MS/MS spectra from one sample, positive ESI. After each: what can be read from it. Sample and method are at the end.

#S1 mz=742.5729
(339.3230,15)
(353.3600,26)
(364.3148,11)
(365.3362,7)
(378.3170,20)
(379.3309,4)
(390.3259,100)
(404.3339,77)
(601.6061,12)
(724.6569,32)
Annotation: Composition C42H81NO7P+; not identified further. A better scan would help confirm this. Retention time: 60.3 min.

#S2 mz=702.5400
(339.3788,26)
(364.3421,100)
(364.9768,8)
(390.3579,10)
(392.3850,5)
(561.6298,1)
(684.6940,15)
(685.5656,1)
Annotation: Composition C39H77NO7P+; not identified further. A better scan would help confirm this. Much of the strong signal is not assigned to this ion. Retention time: 60.3 min.

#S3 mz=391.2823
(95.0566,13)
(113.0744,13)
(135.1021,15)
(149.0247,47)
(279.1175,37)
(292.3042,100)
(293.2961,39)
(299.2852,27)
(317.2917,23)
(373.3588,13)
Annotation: Tentative composition C24H39O4+. Retention time: 60.4 min.

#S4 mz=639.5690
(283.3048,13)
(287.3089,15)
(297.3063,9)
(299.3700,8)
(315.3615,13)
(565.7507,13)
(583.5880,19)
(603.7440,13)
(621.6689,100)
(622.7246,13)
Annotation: Tentative composition C43H75O3+. A better scan would help confirm this. Much of the strong signal is not assigned to this ion. Retention time: 60.5 min.

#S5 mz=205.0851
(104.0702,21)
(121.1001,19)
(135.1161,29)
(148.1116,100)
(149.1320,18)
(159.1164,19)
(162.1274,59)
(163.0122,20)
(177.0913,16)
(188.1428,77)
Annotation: Tentative composition C12H13O3+. A better scan would help confirm this. Retention time: 60.6 min.

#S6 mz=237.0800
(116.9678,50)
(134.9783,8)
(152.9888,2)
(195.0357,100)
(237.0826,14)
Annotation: Likely calcium adduct ion: CaC8H21O3S+. Estimated probability 0.93. Retention time: 60.6 min.

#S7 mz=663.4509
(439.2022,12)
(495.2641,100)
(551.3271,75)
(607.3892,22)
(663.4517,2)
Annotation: Likely Tris(2,4-di-tert-butylphenyl)phosphate, CC(C)(C)c1ccc(OP(=O)(Oc2ccc(C(C)(C)C)cc2C(C)(C)C)Oc2ccc(C(C)(C)C)cc2C(C)(C)C)c(C(C)(C)C)c1 (C42H63O4P, [M+H]+). Class: Organic phosphoric acids and derivatives. Estimated probability 0.80. Retention time: 60.6 min.
Candidates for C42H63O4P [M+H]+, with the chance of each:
- Tris(2,4-di-tert-butylphenyl)phosphate, CC(C)(C)c1ccc(OP(=O)(Oc2ccc(C(C)(C)C)cc2C(C)(C)C)Oc2ccc(C(C)(C)C)cc2C(C)(C)C)c(C(C)(C)C)c1 80%
- tris(3,5-ditert-butylphenyl) phosphate, CC(C)(C)c1cc(OP(=O)(Oc2cc(C(C)(C)C)cc(C(C)(C)C)c2)Oc2cc(C(C)(C)C)cc(C(C)(C)C)c2)cc(C(C)(C)C)c1 4%
- not listed 16%
Peak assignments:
- 439.2022 C26H32O4P+
- 495.2641 C30H40O4P+
- 551.3271 C34H48O4P+
- 607.3892 C38H56O4P+ (C4H8 lost)
- 663.4517 precursor

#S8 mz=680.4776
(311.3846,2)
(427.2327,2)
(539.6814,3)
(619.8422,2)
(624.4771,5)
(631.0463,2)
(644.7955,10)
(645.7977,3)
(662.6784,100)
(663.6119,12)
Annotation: Tentative composition C42H67NO4P+. Another ion of the same compound would help confirm this. Much of the strong signal is not assigned to this ion. Retention time: 60.7 min.

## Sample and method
Sample origin: Homo sapiens
Acquired on: LTQ Orbitrap Velos
Sample: treatment: mock infection; material: primary human airway epithelial cells; method: lipidomics, positive mode, LTQ Orbitrap Velos, HSS T3 column; time: 48 h; extract: MPLEx chloroform/methanol, organic phase
Title: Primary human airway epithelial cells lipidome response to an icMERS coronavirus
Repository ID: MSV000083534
